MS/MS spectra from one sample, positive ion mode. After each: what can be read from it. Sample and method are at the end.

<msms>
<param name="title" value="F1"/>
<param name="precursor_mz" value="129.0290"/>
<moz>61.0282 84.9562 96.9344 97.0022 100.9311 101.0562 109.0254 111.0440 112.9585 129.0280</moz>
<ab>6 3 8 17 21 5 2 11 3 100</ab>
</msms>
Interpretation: Losses from the precursor: CH4O to 97.0022. Tentative composition C4H5N2O3+. This scan alone may not settle the call. Retention 5.6 min.

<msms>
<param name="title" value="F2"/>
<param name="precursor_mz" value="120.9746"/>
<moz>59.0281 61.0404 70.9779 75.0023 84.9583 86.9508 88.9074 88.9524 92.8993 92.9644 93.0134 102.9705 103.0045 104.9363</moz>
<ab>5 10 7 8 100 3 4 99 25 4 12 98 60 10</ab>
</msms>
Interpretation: Reads as inorganic or metal-containing ion. (p = 0.80). Retention 5.5 min.

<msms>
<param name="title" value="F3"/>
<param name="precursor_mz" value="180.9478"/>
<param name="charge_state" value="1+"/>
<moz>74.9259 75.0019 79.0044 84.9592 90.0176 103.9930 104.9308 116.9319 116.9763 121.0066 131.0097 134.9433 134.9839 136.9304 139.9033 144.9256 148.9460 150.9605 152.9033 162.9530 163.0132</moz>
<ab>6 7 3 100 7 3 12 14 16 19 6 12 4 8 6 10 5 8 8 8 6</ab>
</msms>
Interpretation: Reads as inorganic or metal-containing ion. (p = 0.80). Retention 5.5 min.

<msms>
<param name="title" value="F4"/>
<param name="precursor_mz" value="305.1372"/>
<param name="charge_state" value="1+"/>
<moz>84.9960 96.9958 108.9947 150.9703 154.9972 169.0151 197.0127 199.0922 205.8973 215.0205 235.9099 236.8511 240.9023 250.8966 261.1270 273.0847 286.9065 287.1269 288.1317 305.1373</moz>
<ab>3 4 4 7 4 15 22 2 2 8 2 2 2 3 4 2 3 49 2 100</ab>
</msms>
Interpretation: Losses from the precursor: H2O to 287.1269. Tentative composition C17H21O5+. Retention 5.6 min.

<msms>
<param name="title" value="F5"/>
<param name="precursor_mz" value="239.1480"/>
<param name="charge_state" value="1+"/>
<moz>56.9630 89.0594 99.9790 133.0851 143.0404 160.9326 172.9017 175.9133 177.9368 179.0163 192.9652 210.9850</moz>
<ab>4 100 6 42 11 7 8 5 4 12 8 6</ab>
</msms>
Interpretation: Tentatively pentaethylene glycol, OCCOCCOCCOCCOCCO (C10H22O6, [M+H]+). (p = 0.51). Retention 5.6 min.
Structure candidates for C10H22O6 [M+H]+, most likely first: pentaethylene glycol, OCCOCCOCCOCCOCCO (0.51); not listed (0.49)

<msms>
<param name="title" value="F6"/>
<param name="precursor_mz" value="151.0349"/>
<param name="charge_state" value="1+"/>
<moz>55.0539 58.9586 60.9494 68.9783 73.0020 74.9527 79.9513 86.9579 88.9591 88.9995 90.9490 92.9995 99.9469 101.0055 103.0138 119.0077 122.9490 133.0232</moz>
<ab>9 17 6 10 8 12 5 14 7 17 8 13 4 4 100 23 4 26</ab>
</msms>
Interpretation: Losses from the precursor: CH4O to 119.0077. Tentative formulas, best first: C3H7N2O5+ (34% of fragment height). Retention 5.4 min.

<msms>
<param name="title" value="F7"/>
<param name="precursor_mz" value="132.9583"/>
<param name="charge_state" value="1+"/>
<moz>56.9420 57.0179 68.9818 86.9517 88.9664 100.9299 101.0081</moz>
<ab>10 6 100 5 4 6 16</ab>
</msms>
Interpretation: Reads as inorganic or metal-containing ion. (p = 0.80). Retention 5.8 min.

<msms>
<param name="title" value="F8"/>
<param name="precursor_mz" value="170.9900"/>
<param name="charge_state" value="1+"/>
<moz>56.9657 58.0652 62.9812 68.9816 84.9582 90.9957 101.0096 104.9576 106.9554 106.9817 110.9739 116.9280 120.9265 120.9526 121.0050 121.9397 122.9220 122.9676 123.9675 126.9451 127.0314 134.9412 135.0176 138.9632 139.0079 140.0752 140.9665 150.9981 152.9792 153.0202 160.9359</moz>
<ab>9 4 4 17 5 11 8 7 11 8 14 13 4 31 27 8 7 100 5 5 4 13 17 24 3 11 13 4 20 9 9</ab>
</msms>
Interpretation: Reads as inorganic or metal-containing ion. (p = 0.80). Retention 5.8 min.

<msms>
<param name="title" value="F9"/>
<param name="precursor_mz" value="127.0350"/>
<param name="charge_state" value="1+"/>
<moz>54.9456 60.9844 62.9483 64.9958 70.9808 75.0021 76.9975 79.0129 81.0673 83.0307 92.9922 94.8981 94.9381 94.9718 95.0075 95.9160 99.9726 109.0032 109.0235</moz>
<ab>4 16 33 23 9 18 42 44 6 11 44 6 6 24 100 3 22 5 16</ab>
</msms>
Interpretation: Likely magnesium adduct ion: MgC3H7N2O2+. (p = 0.71). Retention 5.6 min.

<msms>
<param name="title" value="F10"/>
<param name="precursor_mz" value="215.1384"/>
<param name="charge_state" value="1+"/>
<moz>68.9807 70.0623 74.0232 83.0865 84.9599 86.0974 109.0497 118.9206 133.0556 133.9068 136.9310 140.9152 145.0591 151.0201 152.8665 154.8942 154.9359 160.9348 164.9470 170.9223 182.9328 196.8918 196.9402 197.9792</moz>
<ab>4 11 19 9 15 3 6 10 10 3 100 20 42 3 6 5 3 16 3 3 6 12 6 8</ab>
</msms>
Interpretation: Tentative composition C10H19N2O3+. The call may need more than this one scan. Much of the strong signal is not assigned to this ion. Retention 5.5 min.

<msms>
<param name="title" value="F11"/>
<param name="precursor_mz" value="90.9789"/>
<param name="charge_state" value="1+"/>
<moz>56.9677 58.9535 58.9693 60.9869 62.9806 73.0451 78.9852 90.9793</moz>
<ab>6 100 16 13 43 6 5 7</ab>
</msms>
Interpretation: Reads as inorganic or metal-containing ion. (p = 0.80). Retention 5.7 min.

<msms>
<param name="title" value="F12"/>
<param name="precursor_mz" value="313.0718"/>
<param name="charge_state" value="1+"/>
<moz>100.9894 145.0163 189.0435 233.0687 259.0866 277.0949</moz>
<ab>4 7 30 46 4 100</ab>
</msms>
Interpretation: Losses from the precursor: HCl to 277.0949. Tentative formulas, best first: C17H14ClN2O2+ (70% of fragment height). Retention 5.6 min.

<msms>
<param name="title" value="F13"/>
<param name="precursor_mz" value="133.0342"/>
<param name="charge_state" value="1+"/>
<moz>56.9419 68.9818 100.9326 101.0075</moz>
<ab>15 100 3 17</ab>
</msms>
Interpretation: Likely magnesium adduct ion: MgC3H9O4+. (p = 0.74). Retention 5.8 min.

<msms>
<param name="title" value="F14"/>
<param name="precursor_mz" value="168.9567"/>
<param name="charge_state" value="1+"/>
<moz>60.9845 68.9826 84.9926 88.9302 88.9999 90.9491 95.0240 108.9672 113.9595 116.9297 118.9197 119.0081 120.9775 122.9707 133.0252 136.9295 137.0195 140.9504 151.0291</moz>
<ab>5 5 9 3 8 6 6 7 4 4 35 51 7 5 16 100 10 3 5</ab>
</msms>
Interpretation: Reads as inorganic or metal-containing ion. (p = 0.80). Retention 5.7 min.

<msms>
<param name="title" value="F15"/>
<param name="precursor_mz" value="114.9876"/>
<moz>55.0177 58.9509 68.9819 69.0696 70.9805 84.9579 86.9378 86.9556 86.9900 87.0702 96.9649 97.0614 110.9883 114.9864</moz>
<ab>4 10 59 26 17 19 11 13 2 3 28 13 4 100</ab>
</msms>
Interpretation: Reads as inorganic or metal-containing ion. This scan alone may not settle the call. (p = 0.71). Retention 5.5 min.

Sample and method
Sample origin: Mus musculus
MS platform: 6545 Q-TOF LC/MS
Material: bronchoalveolar lavage fluid
Latitude and longitude as deposited: 40.00 N, 83.02 W
Extract: chloroform-methanol-water (1:3:1)
Health: ARDS
Treatment: ARDS, engineered EVs (IL4)
Dataset: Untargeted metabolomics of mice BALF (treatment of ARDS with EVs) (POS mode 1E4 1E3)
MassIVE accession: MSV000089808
